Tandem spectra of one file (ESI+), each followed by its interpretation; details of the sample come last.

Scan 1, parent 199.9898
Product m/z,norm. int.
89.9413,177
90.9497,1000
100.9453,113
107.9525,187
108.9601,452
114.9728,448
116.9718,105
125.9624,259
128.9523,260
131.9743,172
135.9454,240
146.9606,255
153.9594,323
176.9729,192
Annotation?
Reads as inorganic or metal-containing ion. Observed at 7.0 min.

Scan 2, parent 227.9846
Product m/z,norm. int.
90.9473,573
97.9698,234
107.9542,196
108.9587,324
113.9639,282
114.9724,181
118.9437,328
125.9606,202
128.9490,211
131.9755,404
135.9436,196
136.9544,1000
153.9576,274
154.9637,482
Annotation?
Reads as inorganic or metal-containing ion. A better scan would help confirm this. Observed at 7.0 min.

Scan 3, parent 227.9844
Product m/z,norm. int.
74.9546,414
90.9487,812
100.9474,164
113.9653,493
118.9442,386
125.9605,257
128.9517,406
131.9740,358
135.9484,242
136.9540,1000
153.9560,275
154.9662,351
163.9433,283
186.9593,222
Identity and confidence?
Reads as inorganic or metal-containing ion. A better scan would help confirm this. Observed at 6.9 min.

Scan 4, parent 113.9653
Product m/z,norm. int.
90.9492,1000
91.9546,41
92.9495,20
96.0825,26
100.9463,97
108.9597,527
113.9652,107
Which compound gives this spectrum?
Probably not a sample metabolite as such: iron adduct ion, FeC2H4NO+. Observed at 6.9 min.

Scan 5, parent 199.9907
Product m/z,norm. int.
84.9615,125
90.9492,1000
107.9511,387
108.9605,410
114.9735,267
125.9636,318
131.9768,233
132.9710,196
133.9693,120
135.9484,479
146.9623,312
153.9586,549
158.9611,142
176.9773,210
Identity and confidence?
Reads as inorganic or metal-containing ion. Observed at 7.0 min.

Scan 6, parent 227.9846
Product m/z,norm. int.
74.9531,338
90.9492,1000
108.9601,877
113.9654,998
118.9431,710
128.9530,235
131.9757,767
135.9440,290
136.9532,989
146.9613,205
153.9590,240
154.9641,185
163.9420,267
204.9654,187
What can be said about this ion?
Reads as inorganic or metal-containing ion. Observed at 7.0 min.

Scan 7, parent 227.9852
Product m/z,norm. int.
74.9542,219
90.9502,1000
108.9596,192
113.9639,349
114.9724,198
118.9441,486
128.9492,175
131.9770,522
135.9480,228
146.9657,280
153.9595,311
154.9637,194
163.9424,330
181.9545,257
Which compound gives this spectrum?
Reads as inorganic or metal-containing ion. Observed at 7.0 min.

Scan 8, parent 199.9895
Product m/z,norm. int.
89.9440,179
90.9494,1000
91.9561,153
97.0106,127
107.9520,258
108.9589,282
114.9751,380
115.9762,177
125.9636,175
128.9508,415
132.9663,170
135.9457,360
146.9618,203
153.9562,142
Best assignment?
Reads as inorganic or metal-containing ion. Observed at 7.0 min.

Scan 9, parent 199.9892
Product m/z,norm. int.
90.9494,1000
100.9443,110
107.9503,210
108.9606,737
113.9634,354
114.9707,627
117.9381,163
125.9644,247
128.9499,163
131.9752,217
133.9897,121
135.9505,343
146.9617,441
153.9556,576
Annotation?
Reads as inorganic or metal-containing ion. Observed at 7.0 min.

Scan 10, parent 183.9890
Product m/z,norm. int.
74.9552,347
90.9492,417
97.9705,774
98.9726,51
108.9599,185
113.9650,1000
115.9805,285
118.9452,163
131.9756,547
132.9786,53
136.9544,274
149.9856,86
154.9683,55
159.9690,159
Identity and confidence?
Reads as inorganic or metal-containing ion. Observed at 7.0 min.

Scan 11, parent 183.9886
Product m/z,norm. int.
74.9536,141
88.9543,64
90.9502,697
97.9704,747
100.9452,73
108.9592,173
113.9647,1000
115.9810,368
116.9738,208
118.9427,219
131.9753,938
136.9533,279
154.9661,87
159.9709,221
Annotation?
Reads as inorganic or metal-containing ion. Observed at 7.0 min.

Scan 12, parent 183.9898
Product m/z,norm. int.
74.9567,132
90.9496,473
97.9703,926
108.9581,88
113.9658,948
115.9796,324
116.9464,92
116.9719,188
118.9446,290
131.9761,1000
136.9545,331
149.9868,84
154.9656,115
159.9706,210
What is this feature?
Reads as inorganic or metal-containing ion. Observed at 7.0 min.

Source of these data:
Source: Mus musculus
Mass spectrometer: maXis
Health: uninfected control
Material: heart tissue
Project: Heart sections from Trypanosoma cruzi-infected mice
